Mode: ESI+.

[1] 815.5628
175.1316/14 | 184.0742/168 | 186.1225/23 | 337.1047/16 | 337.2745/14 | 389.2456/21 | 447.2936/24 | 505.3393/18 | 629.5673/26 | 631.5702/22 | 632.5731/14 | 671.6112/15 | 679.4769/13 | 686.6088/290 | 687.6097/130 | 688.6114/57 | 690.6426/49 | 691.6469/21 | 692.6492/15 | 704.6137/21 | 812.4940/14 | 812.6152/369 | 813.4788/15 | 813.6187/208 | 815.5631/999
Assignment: Tentative composition C45H81N2NaO7P+. Another ion of the same compound would help confirm this. Eluted at 10.4 min.

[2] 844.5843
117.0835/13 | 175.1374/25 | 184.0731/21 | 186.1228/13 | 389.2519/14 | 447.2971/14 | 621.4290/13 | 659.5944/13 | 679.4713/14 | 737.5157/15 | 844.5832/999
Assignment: Tentative composition C49H83NO8P+. Estimated probability 0.51. Eluted at 10.6 min.
Annotated peaks: 184.0731: C5H15NO4P+; 659.5944: C43H79O4+; 737.5157: C42H74O8P+; 844.5832: C49H83NO8P+ precursor

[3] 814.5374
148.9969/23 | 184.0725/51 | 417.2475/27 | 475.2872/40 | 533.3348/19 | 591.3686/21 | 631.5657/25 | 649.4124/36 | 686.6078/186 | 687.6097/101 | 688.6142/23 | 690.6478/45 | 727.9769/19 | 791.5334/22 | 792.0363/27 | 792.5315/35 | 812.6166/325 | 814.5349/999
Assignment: Tentative composition C47H77NO8P+. This scan alone may not settle the call. Eluted at 10.6 min.

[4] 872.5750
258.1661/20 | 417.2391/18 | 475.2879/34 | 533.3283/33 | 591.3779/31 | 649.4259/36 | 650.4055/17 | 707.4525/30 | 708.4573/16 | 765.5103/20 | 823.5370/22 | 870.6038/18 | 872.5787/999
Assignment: Tentative composition C50H83NO9P+. This scan alone may not settle the call. Eluted at 11.0 min.

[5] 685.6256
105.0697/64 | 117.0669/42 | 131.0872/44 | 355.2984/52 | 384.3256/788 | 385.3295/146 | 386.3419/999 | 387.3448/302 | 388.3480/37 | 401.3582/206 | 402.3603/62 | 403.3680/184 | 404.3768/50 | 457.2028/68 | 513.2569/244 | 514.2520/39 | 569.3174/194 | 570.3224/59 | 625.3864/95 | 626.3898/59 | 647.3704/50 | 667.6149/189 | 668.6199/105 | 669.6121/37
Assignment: Tentative composition C44H81N2O3+. Estimated probability 0.59. Eluted at 11.1 min.
Annotated peaks: 105.0697: C8H9+; 355.2984: C25H39O+; 384.3256: C26H42NO+; 386.3419: C26H44NO+; 403.3680: C26H47N2O+; 667.6149: C44H79N2O2+ (loss of H2O)
Possible structures for C44H80N2O3 [M+H]+ (probability): 26% CCCCCCCCCCCCCCCCCC(=O)NCc1cccc(CNC(=O)CCCCCCCCCCC(O)CCCCCC)c1; 74% something else

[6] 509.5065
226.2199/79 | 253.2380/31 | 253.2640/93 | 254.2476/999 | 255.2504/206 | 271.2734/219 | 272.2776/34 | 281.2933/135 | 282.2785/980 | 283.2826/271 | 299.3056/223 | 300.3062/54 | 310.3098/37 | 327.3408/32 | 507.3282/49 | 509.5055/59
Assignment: [M+H]+ of C32H64N2O2; a weak lead is N-[2-(tetradecanoylamino)ethyl]hexadecanamide, CCCCCCCCCCCCCCCC(=O)NCCNC(=O)CCCCCCCCCCCCC or something close to it. Estimated probability 0.50. Eluted at 11.2 min.
Annotated peaks: 253.2640: C16H33N2+; 254.2476: C16H32NO+; 271.2734: C16H35N2O+; 281.2933: C18H37N2+; 282.2785: C18H36NO+; 299.3056: C18H39N2O+; 509.5055: C32H65N2O2+ precursor
Possible structures for C32H64N2O2 [M+H]+ (probability): 50% N-[2-(tetradecanoylamino)ethyl]hexadecanamide, CCCCCCCCCCCCCCCC(=O)NCCNC(=O)CCCCCCCCCCCCC; 50% something else

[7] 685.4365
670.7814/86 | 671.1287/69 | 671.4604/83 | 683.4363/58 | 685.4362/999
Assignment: Composition C42H63NaO4P+; not identified further. Another ion of the same compound would help confirm this. Eluted at 11.9 min.

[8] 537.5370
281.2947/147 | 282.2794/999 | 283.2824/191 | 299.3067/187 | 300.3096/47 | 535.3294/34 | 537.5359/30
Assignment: [M+H]+ of C34H68N2O2; a weak lead is N-[2-(hexadecanoylamino)ethyl]hexadecanamide, CCCCCCCCCCCCCCCC(=O)NCCNC(=O)CCCCCCCCCCCCCCC or something close to it. Estimated probability 0.68. Eluted at 12.0 min.
Annotated peaks: 281.2947: C18H37N2+; 282.2794: C18H36NO+; 299.3067: C18H39N2O+; 537.5359: C34H69N2O2+ precursor
Possible structures for C34H68N2O2 [M+H]+ (probability): 68% N-[2-(hexadecanoylamino)ethyl]hexadecanamide, CCCCCCCCCCCCCCCC(=O)NCCNC(=O)CCCCCCCCCCCCCCC; 32% something else

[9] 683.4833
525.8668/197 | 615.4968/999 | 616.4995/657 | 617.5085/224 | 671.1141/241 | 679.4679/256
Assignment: Ranked ion formulas (unconfirmed): C46H67O2S+, score 0.10. Eluted at 12.0 min.

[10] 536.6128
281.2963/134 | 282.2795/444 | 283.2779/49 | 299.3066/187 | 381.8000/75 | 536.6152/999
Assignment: Tentative composition C37H78N+. Eluted at 12.1 min.

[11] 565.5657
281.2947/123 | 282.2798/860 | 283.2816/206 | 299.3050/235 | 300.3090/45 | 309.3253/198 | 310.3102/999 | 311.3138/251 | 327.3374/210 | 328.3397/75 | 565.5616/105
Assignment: [M+H]+ of C36H72N2O2; a weak lead is N-[2-(hexadecanoylamino)ethyl]octadecanamide, CCCCCCCCCCCCCCCCCC(=O)NCCNC(=O)CCCCCCCCCCCCCCC or something close to it. Likely class: Fatty Acyls. Estimated probability 0.64. Eluted at 13.1 min.
Annotated peaks: 281.2947: C18H37N2+; 282.2798: C18H36NO+; 299.3050: C18H39N2O+; 309.3253: C20H41N2+; 310.3102: C20H40NO+; 327.3374: C20H43N2O+; 565.5616: C36H73N2O2+ precursor
Possible structures for C36H72N2O2 [M+H]+ (probability): 64% N-[2-(hexadecanoylamino)ethyl]octadecanamide, CCCCCCCCCCCCCCCCCC(=O)NCCNC(=O)CCCCCCCCCCCCCCC; 36% something else

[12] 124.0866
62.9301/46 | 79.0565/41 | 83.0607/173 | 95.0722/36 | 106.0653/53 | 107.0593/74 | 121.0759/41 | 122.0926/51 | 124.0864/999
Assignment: Composition C6H10N3+; not identified further. Eluted at 13.2 min.

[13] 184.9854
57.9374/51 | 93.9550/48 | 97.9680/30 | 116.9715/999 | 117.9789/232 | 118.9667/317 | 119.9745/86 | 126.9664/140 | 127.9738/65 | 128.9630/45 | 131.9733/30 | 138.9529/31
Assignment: Likely inorganic or metal-containing ion. Estimated probability 0.80. Eluted at 13.2 min.

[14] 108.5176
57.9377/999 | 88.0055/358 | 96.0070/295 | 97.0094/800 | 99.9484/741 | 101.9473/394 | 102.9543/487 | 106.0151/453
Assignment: Likely inorganic or metal-containing ion. This scan alone may not settle the call. Estimated probability 0.76. Eluted at 13.2 min.

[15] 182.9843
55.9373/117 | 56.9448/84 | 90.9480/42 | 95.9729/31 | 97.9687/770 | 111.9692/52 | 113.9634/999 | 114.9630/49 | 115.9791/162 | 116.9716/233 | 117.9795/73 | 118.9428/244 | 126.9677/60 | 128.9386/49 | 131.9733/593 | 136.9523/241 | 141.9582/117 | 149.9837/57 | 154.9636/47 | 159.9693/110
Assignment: Likely inorganic or metal-containing ion. Estimated probability 0.80. Eluted at 13.5 min.

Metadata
Source given for the study: food metagenome
Acquired on: maXis
Setting: solid material, frozen
Material: Cherry_pie_filling
Method: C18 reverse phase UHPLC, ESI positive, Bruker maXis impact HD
Food category: food_source_plant
Extract: ethanol-water (19:1)
Title: GFOP - Food - Beverage - Data set 1
Accession: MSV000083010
